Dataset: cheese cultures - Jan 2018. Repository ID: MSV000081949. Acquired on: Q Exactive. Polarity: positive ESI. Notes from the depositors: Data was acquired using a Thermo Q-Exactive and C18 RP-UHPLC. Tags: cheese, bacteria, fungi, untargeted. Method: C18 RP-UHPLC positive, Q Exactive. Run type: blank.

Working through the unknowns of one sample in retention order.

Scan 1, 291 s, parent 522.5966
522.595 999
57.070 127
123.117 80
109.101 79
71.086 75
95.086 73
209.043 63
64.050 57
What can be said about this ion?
Composition C36H76N+; not identified further.

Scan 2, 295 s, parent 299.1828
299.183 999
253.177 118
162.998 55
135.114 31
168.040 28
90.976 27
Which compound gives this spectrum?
Precursor loses CH2O2 to 253.177. Small ions: 168.040 C6H6N3O3+.

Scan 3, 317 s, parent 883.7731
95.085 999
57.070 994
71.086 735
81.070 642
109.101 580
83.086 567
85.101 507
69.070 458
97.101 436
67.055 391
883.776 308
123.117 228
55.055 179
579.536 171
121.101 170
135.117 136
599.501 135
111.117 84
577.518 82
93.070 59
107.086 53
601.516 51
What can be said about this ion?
C55H104NaO6+; most likely C55H104O6 as [M+Na]+. No structure assigned. Class: Glycerolipids.
Annotated peaks: 883.776 = C55H104NaO6+ precursor; 599.501 = C37H68NaO4+; 135.117 = C10H15+; 123.117 = C9H15+; 121.101 = C9H13+; 111.117 = C8H15+; 109.101 = C8H13+; 107.086 = C8H11+; 97.101 = C7H13+; 95.085 = C7H11+; 93.070 = C7H9+; 85.101 = C6H13+; 83.086 = C6H11+; 81.070 = C6H9+; 71.086 = C5H11+; 69.070 = C5H9+; 67.055 = C5H7+; 57.070 = C4H9+; 55.055 = C4H7+

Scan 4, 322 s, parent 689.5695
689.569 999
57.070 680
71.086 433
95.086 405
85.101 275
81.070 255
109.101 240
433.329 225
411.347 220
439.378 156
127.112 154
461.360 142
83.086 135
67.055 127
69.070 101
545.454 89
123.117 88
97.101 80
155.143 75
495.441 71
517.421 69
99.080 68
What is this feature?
Ion formula probably C41H78NaO6+.
Annotated peaks: 689.569 = C41H78NaO6+ precursor; 545.454 = C33H62NaO4+; 517.421 = C31H58NaO4+; 461.360 = C27H50NaO4+; 433.329 = C25H46NaO4+; 155.143 = C10H19O+; 127.112 = C8H15O+; 123.117 = C9H15+; 109.101 = C8H13+; 99.080 = C6H11O+; 97.101 = C7H13+; 95.086 = C7H11+; 85.101 = C6H13+; 83.086 = C6H11+; 81.070 = C6H9+; 71.086 = C5H11+; 69.070 = C5H9+; 67.055 = C5H7+; 57.070 = C4H9+

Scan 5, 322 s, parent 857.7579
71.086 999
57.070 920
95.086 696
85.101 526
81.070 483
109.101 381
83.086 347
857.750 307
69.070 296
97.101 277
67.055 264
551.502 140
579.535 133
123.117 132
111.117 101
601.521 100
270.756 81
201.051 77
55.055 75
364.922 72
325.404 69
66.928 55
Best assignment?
C53H102NaO6+; most likely C53H102O6 as [M+Na]+. No structure assigned. Class: Glycerolipids.
Annotated peaks: 857.750 = C53H102NaO6+ precursor; 123.117 = C9H15+; 111.117 = C8H15+; 109.101 = C8H13+; 97.101 = C7H13+; 95.086 = C7H11+; 85.101 = C6H13+; 83.086 = C6H11+; 81.070 = C6H9+; 71.086 = C5H11+; 69.070 = C5H9+; 67.055 = C5H7+; 57.070 = C4H9+; 55.055 = C4H7+

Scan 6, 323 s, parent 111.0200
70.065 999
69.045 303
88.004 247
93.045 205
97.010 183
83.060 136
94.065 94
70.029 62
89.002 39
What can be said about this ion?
No annotation.

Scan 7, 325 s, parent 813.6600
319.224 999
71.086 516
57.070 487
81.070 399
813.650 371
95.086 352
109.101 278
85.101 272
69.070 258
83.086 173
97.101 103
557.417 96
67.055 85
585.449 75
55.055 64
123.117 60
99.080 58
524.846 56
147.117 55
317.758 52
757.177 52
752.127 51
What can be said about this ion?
Ion formula probably C49H90NaO7+.
Annotated peaks: 813.650 = C49H90NaO7+ precursor; 585.449 = C35H62NaO5+; 557.417 = C33H58NaO5+; 319.224 = C18H32NaO3+; 147.117 = C11H15+; 123.117 = C9H15+; 109.101 = C8H13+; 99.080 = C6H11O+; 97.101 = C7H13+; 95.086 = C7H11+; 85.101 = C6H13+; 83.086 = C6H11+; 81.070 = C6H9+; 71.086 = C5H11+; 69.070 = C5H9+; 67.055 = C5H7+; 57.070 = C4H9+; 55.055 = C4H7+

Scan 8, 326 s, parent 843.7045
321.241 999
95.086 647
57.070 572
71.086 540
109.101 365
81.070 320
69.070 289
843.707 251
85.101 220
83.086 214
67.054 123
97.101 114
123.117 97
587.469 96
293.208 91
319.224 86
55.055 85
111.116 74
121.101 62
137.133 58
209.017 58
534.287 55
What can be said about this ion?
Ion formula probably C51H96NaO7+.
Annotated peaks: 843.707 = C51H96NaO7+ precursor; 321.241 = C18H34NaO3+; 319.224 = C18H32NaO3+; 293.208 = C16H30NaO3+; 137.133 = C10H17+; 123.117 = C9H15+; 121.101 = C9H13+; 111.116 = C8H15+; 109.101 = C8H13+; 97.101 = C7H13+; 95.086 = C7H11+; 85.101 = C6H13+; 83.086 = C6H11+; 81.070 = C6H9+; 71.086 = C5H11+; 69.070 = C5H9+; 67.054 = C5H7+; 57.070 = C4H9+; 55.055 = C4H7+

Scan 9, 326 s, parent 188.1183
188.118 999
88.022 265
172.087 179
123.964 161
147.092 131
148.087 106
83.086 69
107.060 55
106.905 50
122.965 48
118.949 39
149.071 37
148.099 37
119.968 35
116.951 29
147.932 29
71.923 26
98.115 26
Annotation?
Ion formula probably C11H14N3+. The call may need more than this one scan.

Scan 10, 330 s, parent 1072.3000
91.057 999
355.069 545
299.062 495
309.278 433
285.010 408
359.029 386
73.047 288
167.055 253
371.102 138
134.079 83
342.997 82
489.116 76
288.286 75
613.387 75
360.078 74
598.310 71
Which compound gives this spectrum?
Reads as siloxane background ion.

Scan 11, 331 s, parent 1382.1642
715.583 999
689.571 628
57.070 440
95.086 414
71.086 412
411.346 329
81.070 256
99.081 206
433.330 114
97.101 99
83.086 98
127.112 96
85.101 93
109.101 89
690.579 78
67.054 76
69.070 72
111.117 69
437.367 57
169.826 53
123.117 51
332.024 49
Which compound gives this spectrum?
Small ions: 127.112 C8H15O+, 123.117 C9H15+, 111.117 C8H15+, 109.101 C8H13+, 97.101 C7H13+, 95.086 C7H11+, 85.101 C6H13+, 83.086 C6H11+, 81.070 C6H9+, 71.086 C5H11+, 69.070 C5H9+, 67.054 C5H7+, 57.070 C4H9+.

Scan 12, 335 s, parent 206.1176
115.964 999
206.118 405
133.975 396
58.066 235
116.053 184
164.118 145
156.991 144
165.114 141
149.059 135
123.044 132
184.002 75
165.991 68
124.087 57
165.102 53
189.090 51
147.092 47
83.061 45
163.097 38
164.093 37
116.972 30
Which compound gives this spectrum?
Ion formula probably C12H16NO2+. The call may need more than this one scan. Some main peaks are unassigned, so the spectrum may be mixed.

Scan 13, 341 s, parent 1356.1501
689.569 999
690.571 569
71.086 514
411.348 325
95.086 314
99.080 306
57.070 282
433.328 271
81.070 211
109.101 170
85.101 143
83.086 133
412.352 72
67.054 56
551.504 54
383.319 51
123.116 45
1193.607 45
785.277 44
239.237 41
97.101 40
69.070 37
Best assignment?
Composition C82H156NaO12+; not identified further. Class: Glycerolipids. Another ion of the same compound would help confirm this.
Annotated peaks: 433.328 = C25H46NaO4+; 411.348 = C25H47O4+; 239.237 = C16H31O+; 123.116 = C9H15+; 109.101 = C8H13+; 99.080 = C6H11O+; 97.101 = C7H13+; 95.086 = C7H11+; 85.101 = C6H13+; 83.086 = C6H11+; 81.070 = C6H9+; 71.086 = C5H11+; 67.054 = C5H7+; 57.070 = C4H9+

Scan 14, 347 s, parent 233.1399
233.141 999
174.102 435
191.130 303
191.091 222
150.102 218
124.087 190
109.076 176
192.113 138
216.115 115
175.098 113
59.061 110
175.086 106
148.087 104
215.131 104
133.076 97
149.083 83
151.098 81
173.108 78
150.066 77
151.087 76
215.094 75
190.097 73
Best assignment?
Ion formula probably C12H17N4O+.
Annotated peaks: 233.141 = C12H17N4O+ precursor; 192.113 = C10H14N3O+ (loss of C2H3N); 191.130 = C10H15N4+ (loss of C2H2O); 190.097 = C10H12N3O+ (loss of C2H5N); 175.098 = C9H11N4+ (loss of C3H6O); 175.086 = C10H11N2O+ (loss of C2H6N2); 174.102 = C10H12N3+ (loss of C2H5NO); 173.108 = C11H13N2+ (loss of CH4N2O); 151.098 = C7H11N4+ (loss of C5H6O); 151.087 = C8H11N2O+ (loss of C4H6N2); 150.102 = C8H12N3+ (loss of C4H5NO); 150.066 = C7H8N3O+ (loss of C5H9N); 149.083 = C7H9N4+ (loss of C5H8O); 148.087 = C8H10N3+ (loss of C4H7NO); 133.076 = C8H9N2+; 124.087 = C6H10N3+; 109.076 = C6H9N2+; 59.061 = C2H7N2+

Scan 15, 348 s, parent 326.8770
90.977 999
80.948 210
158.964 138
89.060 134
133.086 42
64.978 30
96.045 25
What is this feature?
Reads as inorganic or metal-containing ion.

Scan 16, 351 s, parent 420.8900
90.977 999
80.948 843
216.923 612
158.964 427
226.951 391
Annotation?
Reads as inorganic or metal-containing ion.

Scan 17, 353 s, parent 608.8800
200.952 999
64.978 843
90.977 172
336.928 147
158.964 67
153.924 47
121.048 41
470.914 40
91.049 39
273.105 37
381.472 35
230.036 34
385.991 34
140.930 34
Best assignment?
Reads as inorganic or metal-containing ion.

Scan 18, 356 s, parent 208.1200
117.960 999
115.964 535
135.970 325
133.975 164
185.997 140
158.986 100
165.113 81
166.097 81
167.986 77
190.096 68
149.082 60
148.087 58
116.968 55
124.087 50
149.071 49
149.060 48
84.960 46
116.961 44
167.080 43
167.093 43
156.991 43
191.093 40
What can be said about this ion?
Small ions: 166.097 C8H12N3O+, 148.087 C8H10N3+.

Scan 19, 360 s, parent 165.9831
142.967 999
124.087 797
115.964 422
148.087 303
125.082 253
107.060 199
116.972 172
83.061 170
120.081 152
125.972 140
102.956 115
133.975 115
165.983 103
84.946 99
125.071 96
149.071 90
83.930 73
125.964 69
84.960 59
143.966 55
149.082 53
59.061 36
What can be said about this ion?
Reads as inorganic or metal-containing ion. This scan alone may not settle the call.

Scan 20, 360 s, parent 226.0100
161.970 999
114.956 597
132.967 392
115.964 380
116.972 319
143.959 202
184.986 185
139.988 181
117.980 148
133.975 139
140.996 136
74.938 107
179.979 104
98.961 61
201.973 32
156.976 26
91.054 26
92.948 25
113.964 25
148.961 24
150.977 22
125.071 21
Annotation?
Reads as inorganic or metal-containing ion.

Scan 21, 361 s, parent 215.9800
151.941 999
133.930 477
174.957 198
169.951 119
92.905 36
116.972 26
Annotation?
Reads as inorganic or metal-containing ion.

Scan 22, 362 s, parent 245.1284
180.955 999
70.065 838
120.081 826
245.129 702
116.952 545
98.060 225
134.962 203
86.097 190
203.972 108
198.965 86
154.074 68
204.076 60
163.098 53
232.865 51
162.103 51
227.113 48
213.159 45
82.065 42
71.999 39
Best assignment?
Composition C14H17N2O2+; not identified further. Class: Carboxylic acids and derivatives.
Annotated peaks: 245.129 = C14H17N2O2+ precursor; 120.081 = C8H10N+; 98.060 = C5H8NO+; 86.097 = C5H12N+; 82.065 = C5H8N+; 70.065 = C4H8N+
